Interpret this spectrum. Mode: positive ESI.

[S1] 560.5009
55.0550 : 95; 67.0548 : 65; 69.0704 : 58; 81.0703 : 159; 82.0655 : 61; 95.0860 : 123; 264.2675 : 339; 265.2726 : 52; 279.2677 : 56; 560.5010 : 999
Fragment formulas: 264.2675 C16H35NNa+, 95.0860 C7H11+, 81.0703 C6H9+, 55.0550 C4H7+. Probably Cer 34:1;O2, C34H67NO3, as [M+Na]+. (p = 0.73). It comes off at 291 s.

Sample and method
Organism: Mus musculus
Instrument: Q Exactive Plus
Preparation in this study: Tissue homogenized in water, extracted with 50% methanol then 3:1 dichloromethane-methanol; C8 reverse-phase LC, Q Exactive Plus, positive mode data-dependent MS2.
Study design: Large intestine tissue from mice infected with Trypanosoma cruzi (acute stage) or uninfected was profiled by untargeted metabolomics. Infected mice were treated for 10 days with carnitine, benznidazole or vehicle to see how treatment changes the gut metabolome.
Sample: time: 10 days of treatment; health: acute Chagas disease (T. cruzi infected); intestine segment position: A; treatment: benznidazole; material: large intestine tissue
Project: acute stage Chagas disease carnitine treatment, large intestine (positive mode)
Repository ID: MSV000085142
